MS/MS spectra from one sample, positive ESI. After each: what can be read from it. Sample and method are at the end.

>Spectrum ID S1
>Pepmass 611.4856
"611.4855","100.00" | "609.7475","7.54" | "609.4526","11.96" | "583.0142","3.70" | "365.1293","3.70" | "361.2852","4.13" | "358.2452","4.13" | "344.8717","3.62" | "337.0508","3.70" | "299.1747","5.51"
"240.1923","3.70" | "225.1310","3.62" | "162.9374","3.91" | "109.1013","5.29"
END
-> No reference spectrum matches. Formula: undetermined. Fragments with one fitting formula: 109.1013 C8H13+. RT = 9.1 min

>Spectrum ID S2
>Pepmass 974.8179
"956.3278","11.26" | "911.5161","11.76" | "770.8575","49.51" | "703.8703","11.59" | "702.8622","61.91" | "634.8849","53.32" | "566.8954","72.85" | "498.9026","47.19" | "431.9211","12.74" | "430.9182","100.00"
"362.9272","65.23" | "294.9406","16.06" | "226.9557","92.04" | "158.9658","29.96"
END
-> Ion formula probably C63H108NO6+. Some main peaks are unassigned, so the spectrum may be mixed. RT = 9.6 min

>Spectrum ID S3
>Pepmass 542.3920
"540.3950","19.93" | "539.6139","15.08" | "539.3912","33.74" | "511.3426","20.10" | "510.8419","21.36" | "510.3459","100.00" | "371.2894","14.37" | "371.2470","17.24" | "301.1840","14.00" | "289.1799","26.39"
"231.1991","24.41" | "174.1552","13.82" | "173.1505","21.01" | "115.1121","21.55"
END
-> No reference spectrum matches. Formula: undetermined. Fragments with one fitting formula: 115.1121 C7H15O+. RT = 7.8 min

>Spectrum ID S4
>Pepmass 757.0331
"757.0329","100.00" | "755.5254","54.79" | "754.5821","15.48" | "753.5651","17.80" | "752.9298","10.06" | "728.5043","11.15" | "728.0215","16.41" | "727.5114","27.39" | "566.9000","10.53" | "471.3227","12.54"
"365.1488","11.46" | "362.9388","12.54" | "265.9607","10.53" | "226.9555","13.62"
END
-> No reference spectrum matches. Formula: undetermined. RT = 9.2 min

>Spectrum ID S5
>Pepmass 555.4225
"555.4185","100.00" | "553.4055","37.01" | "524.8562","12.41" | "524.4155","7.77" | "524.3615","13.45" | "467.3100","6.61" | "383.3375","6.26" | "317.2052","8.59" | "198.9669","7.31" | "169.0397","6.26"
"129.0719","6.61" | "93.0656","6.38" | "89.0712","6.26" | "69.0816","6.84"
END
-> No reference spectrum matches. Formula: undetermined. Fragments with one fitting formula: 89.0712 C3H9N2O+. RT = 7.6 min

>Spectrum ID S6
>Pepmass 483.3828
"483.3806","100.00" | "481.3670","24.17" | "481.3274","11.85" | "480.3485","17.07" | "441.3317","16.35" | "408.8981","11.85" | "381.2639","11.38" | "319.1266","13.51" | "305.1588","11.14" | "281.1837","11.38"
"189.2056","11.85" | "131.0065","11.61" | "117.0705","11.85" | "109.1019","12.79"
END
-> Ion formula probably C32H51O3+. RT = 7.8 min

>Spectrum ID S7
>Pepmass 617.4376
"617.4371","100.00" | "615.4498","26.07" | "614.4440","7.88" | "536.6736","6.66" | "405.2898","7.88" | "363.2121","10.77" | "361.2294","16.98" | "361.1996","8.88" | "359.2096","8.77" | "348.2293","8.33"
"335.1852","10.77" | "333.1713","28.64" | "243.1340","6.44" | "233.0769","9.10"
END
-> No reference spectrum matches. Formula: undetermined. RT = 8.3 min

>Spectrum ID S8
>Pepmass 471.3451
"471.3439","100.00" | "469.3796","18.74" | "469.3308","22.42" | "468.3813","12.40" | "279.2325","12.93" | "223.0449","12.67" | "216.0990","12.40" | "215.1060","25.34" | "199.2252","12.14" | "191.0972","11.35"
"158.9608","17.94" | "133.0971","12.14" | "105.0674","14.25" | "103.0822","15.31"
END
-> Ion formula probably C30H47O4+. A better scan would help confirm this. RT = 8.2 min

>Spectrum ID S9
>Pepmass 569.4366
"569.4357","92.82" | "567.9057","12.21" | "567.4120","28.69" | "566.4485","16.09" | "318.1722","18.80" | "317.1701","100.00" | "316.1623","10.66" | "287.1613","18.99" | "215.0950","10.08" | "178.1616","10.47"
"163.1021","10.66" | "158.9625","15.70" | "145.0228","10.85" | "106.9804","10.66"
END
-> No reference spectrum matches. Formula: undetermined. RT = 8.3 min

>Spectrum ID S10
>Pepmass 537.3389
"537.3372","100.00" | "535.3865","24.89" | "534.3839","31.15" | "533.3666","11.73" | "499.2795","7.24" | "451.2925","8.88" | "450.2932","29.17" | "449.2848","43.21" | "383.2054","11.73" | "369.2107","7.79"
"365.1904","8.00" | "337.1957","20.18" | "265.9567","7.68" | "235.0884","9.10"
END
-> Tentatively Butyryl trihexyl citrate, CCCCCCOC(=O)CC(CC(=O)OCCCCCC)(OC(=O)CCC)C(=O)OCCCCCC (C28H50O8, [M+Na]+). RT = 8.0 min

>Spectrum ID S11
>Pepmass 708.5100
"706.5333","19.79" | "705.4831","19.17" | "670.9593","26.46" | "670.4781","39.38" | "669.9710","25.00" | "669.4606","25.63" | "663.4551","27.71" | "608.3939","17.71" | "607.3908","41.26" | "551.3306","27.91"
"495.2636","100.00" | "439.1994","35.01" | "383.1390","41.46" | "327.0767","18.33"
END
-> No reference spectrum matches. Formula candidates: C37H76NO7P2+, score 0.22. Losses from the precursor: C2H7N to 663.4551. RT = 8.6 min

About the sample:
Organism listed for the study: Homo sapiens
MS platform: maXis
Study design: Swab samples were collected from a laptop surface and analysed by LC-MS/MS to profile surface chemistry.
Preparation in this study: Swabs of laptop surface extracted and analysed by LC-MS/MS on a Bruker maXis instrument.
Material: laptop surface swab
Setting: laptop surface
Dataset: laptop v3
Keywords: Laptop
